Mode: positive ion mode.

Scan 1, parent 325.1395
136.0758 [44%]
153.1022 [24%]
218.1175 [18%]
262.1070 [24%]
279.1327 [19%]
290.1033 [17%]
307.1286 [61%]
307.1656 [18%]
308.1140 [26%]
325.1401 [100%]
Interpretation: Ion formula C15H21N2O6+; adduct and structure open. It comes off at 3.1 min.
Assigned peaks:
  325.1401: precursor
  308.1140: C15H18NO6+ (NH3 lost)
  290.1033: C15H16NO5+ (H2O + NH3 lost)
  218.1175: C13H16NO2+
  153.1022: C8H13N2O+
  136.0758: C8H10NO+

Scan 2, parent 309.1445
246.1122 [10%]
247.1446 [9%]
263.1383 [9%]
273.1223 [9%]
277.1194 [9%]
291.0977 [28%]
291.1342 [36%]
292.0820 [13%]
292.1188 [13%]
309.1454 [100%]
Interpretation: Tentative composition C15H21N2O5+. A better scan would help confirm this. It comes off at 3.1 min.
Assigned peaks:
  309.1454: precursor
  292.1188: C15H18NO5+ (NH3 lost)
  291.1342: C15H19N2O4+ (H2O lost)
  277.1194: C14H17N2O4+ (CH4O lost)
  247.1446: C14H19N2O2+ (CH2O3 lost)

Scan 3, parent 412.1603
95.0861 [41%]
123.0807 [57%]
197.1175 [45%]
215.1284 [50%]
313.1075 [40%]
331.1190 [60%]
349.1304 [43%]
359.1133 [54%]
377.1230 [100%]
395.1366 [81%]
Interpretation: Ion C19H26NO9+, likely [M+NH4]+ of C19H22O9; structure open. It comes off at 3.1 min.
Assigned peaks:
  359.1133: C19H19O7+ (2 H2O + NH3 lost)
  331.1190: C18H19O6+ (CH7NO3 lost)
  313.1075: C18H17O5+ (CH9NO4 lost)
  215.1284: C11H19O4+
  197.1175: C11H17O3+
  123.0807: C8H11O+
  95.0861: C7H11+

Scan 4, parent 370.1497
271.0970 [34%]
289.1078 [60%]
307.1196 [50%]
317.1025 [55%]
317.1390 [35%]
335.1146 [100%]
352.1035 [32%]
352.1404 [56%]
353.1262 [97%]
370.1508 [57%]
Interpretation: Ion formula C17H24NO8+; adduct and structure open. It comes off at 3.1 min.

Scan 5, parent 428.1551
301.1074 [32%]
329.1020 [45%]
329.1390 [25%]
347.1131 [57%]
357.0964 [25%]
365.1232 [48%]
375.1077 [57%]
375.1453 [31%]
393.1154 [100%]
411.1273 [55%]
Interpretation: Ion C19H26NO10+, likely [M+NH4]+ of C19H22O10; structure open. It comes off at 3.2 min.
Assigned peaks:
  375.1077: C19H19O8+ (2 H2O + NH3 lost)
  365.1232: C18H21O8+ (CH5NO2 lost)
  347.1131: C18H19O7+ (CH7NO3 lost)
  329.1020: C18H17O6+ (CH9NO4 lost)
  301.1074: C17H17O5+

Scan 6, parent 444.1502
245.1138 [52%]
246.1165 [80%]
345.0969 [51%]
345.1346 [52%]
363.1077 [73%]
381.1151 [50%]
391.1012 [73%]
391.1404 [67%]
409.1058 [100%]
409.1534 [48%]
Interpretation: Ion formula C19H26NO11+; adduct and structure open. A better scan would help confirm this. It comes off at 3.2 min.

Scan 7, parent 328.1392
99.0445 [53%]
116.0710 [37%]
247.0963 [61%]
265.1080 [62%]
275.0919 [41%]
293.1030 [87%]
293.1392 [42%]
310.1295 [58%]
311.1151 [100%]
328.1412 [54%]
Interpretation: Ion formula C15H22NO7+; adduct and structure open. It comes off at 3.2 min.
Assigned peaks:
  328.1412: precursor
  310.1295: C15H20NO6+ (H2O lost)
  293.1030: C15H17O6+ (H2O + NH3 lost)
  275.0919: C15H15O5+ (2 H2O + NH3 lost)
  265.1080: C14H17O5+ (CH5NO2 lost)
  247.0963: C14H15O4+ (CH7NO3 lost)
  99.0445: C5H7O2+

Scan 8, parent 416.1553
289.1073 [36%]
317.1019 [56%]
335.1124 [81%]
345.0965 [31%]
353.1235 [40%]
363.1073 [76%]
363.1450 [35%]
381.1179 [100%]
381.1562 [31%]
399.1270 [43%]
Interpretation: Ion C18H26NO10+, likely [M+NH4]+ of C18H22O10; structure open. It comes off at 3.2 min.

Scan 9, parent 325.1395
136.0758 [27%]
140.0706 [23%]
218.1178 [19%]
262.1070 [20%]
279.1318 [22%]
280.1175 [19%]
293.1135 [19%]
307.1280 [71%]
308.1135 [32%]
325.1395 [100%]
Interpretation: Ion formula C15H21N2O6+; adduct and structure open. It comes off at 3.2 min.
Assigned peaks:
  325.1395: precursor
  308.1135: C15H18NO6+ (NH3 lost)
  293.1135: C14H17N2O5+ (CH4O lost)
  218.1178: C13H16NO2+
  140.0706: C7H10NO2+
  136.0758: C8H10NO+

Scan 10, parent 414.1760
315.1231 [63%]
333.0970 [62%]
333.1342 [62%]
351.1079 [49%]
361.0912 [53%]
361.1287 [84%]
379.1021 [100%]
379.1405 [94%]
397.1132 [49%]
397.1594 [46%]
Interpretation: Ion C19H28NO9+, likely [M+NH4]+ of C19H24O9; structure open. It comes off at 3.2 min.
Assigned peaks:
  379.1405: C19H23O8+ (H2O + NH3 lost)
  361.1287: C19H21O7+ (2 H2O + NH3 lost)
  351.1079: C17H19O8+ (C2H9NO lost)
  333.1342: C18H21O6+ (CH7NO3 lost)
  333.0970: C17H17O7+ (C2H11NO2 lost)
  315.1231: C18H19O5+ (CH9NO4 lost)

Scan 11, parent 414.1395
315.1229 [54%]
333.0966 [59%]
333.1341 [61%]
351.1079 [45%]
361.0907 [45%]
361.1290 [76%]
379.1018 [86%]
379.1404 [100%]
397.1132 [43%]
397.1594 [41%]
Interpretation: Ion C18H24NO10+, likely [M+NH4]+ of C18H20O10; structure open. It comes off at 3.2 min.

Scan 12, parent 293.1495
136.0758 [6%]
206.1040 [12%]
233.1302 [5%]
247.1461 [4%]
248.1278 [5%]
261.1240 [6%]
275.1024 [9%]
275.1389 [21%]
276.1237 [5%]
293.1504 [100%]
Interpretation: Ion C15H21N2O4+, likely [M+H]+ of C15H20N2O4; structure open. It comes off at 3.2 min.
Structure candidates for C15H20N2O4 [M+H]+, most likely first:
  Epiderstatin, CC1CC(C)C(O)=NC1=CC(=O)CC1CC(=O)N=C(O)C1, p=0.07
  Bripiodionen, CC(C)C1OC(=C2C(=O)C(CC(N)=O)N=C2O)C=CC1C, p=0.06
  none of these, p=0.87
Assigned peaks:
  293.1504: precursor
  276.1237: C15H18NO4+ (NH3 lost)
  275.1389: C15H19N2O3+ (H2O lost)
  261.1240: C14H17N2O3+ (CH4O lost)
  136.0758: C8H10NO+

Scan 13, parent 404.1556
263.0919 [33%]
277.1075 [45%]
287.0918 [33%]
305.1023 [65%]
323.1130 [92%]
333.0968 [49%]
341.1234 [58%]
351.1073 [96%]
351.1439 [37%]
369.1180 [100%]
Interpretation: Ion C17H26NO10+, likely [M+NH4]+ of C17H22O10; structure open. It comes off at 3.2 min.
Assigned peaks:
  341.1234: C16H21O8+ (CH5NO2 lost)
  323.1130: C16H19O7+ (CH7NO3 lost)
  305.1023: C16H17O6+ (CH9NO4 lost)
  287.0918: C16H15O5+
  277.1075: C15H17O5+
  263.0919: C14H15O5+

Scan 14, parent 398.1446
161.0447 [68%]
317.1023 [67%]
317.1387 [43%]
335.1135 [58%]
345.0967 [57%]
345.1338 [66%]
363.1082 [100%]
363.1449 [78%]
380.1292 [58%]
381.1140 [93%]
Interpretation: Ion formula C18H24NO9+; adduct and structure open. It comes off at 3.3 min.

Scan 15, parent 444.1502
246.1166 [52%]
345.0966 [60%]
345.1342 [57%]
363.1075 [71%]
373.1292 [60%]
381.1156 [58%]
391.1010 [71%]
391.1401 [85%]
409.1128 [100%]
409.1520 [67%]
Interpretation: Ion formula C19H26NO11+; adduct and structure open. A better scan would help confirm this. It comes off at 3.3 min.

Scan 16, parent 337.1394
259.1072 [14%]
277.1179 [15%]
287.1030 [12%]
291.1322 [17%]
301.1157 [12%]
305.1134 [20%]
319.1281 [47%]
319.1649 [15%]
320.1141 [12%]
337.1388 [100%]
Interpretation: Ion formula C16H21N2O6+; adduct and structure open. It comes off at 3.3 min.

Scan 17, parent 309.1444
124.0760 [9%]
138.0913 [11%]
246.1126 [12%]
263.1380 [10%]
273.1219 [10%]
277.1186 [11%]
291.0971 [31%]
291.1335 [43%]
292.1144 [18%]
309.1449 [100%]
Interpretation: Ion formula C15H21N2O5+; adduct and structure open. It comes off at 3.3 min.

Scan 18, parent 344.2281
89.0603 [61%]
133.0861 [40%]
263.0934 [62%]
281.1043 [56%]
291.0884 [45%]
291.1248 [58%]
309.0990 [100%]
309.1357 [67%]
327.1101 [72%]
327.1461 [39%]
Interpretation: Ion formula C14H34NO8+; adduct and structure open. A better scan would help confirm this. Some main peaks are unassigned, so the spectrum may be mixed. It comes off at 3.3 min.

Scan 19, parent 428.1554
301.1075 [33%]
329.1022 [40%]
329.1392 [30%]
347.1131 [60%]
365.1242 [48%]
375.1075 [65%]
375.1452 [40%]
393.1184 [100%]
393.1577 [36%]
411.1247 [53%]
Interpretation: Ion C19H26NO10+, likely [M+NH4]+ of C19H22O10; structure open. It comes off at 3.4 min.
Assigned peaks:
  393.1184: C19H21O9+ (H2O + NH3 lost)
  375.1075: C19H19O8+ (2 H2O + NH3 lost)
  365.1242: C18H21O8+ (CH5NO2 lost)
  347.1131: C18H19O7+ (CH7NO3 lost)
  329.1022: C18H17O6+ (CH9NO4 lost)
  301.1075: C17H17O5+

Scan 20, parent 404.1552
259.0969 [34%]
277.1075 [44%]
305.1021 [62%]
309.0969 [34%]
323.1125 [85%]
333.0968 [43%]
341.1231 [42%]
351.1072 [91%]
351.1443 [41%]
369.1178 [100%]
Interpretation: Ion C17H26NO10+, likely [M+NH4]+ of C17H22O10; structure open. It comes off at 3.4 min.
Assigned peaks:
  341.1231: C16H21O8+ (CH5NO2 lost)
  323.1125: C16H19O7+ (CH7NO3 lost)
  309.0969: C15H17O7+ (C2H9NO3 lost)
  305.1021: C16H17O6+ (CH9NO4 lost)
  277.1075: C15H17O5+
  259.0969: C15H15O4+

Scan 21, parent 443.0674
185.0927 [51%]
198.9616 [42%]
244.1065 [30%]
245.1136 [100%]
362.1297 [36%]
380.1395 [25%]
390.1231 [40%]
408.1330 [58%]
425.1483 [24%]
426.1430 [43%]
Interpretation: No confident match or formula. It comes off at 3.4 min.

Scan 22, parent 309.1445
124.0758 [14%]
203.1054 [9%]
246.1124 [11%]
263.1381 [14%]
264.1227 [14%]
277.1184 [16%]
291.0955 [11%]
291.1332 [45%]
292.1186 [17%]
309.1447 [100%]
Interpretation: Tentative composition C15H21N2O5+. It comes off at 3.4 min.
Assigned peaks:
  309.1447: precursor
  292.1186: C15H18NO5+ (NH3 lost)
  277.1184: C14H17N2O4+ (CH4O lost)
  246.1124: C14H16NO3+ (CH5NO2 lost)
  124.0758: C7H10NO+

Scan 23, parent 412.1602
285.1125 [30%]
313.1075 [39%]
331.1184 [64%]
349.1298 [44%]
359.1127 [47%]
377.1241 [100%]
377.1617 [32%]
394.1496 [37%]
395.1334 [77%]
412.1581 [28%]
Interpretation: Ion C19H26NO9+, likely [M+NH4]+ of C19H22O9; structure open. It comes off at 3.4 min.
Assigned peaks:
  412.1581: precursor
  377.1241: C19H21O8+ (H2O + NH3 lost)
  359.1127: C19H19O7+ (2 H2O + NH3 lost)
  349.1298: C18H21O7+ (CH5NO2 lost)
  331.1184: C18H19O6+ (CH7NO3 lost)
  313.1075: C18H17O5+ (CH9NO4 lost)
  285.1125: C17H17O4+

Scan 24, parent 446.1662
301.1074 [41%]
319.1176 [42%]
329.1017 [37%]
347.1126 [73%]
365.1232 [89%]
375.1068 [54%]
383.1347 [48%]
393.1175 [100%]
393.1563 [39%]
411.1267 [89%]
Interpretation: Ion C19H28NO11+, likely [M+NH4]+ of C19H24O11; structure open. It comes off at 3.4 min.

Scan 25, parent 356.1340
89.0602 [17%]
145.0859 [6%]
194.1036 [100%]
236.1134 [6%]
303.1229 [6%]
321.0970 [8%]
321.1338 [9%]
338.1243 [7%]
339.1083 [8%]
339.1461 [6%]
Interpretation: Tentative composition C16H22NO8+. It comes off at 3.4 min.
Assigned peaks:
  339.1083: C16H19O8+ (NH3 lost)
  338.1243: C16H20NO7+ (H2O lost)
  321.0970: C16H17O7+ (H2O + NH3 lost)
  236.1134: C9H18NO6+
  194.1036: C7H16NO5+
  145.0859: C7H13O3+
  89.0602: C4H9O2+

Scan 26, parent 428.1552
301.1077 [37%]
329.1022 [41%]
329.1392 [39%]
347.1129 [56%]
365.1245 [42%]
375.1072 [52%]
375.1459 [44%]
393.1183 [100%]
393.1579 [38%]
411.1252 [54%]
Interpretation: Ion C19H26NO10+, likely [M+NH4]+ of C19H22O10; structure open. It comes off at 3.5 min.
Assigned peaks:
  393.1183: C19H21O9+ (H2O + NH3 lost)
  365.1245: C18H21O8+ (CH5NO2 lost)
  347.1129: C18H19O7+ (CH7NO3 lost)
  329.1022: C18H17O6+ (CH9NO4 lost)
  301.1077: C17H17O5+

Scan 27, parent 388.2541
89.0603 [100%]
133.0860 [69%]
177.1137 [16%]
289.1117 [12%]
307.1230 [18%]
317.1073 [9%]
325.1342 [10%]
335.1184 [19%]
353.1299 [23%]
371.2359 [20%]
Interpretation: [M+NH4]+ of C16H34O9, probably Octaethylene glycol, OCCOCCOCCOCCOCCOCCOCCOCCO. A better scan would help confirm this. It comes off at 3.5 min.
Structure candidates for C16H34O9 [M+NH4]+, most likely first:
  Octaethylene glycol, OCCOCCOCCOCCOCCOCCOCCOCCO, p=0.78
  none of these, p=0.22
Assigned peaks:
  133.0860: C6H13O3+ (piece *CCOCCOCCO)
  89.0603: C4H9O2+ (piece *CCOCCO)

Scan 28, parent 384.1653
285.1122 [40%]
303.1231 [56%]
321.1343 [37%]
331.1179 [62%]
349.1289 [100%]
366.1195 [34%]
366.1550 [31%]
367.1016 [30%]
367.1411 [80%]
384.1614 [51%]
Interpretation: Mass differences fit NH3 to 367.1411, H2O to 366.1550, H2O + NH3 to 349.1289. It comes off at 3.5 min.

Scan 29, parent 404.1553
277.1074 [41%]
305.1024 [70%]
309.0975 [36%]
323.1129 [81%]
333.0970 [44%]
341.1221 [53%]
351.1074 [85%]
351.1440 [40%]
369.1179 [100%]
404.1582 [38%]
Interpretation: Ion C17H26NO10+, likely [M+NH4]+ of C17H22O10; structure open. It comes off at 3.5 min.
Assigned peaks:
  404.1582: precursor
  333.0970: C17H17O7+ (H9NO3 lost)
  323.1129: C16H19O7+ (CH7NO3 lost)
  309.0975: C15H17O7+ (C2H9NO3 lost)
  305.1024: C16H17O6+ (CH9NO4 lost)
  277.1074: C15H17O5+

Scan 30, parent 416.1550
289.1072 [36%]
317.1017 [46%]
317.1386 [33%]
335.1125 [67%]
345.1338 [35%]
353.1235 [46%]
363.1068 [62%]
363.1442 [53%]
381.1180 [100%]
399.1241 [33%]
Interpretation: Ion C18H26NO10+, likely [M+NH4]+ of C18H22O10; structure open. It comes off at 3.5 min.

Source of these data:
Source given for the study: environmental samples
Instrument: Q Exactive
Preparation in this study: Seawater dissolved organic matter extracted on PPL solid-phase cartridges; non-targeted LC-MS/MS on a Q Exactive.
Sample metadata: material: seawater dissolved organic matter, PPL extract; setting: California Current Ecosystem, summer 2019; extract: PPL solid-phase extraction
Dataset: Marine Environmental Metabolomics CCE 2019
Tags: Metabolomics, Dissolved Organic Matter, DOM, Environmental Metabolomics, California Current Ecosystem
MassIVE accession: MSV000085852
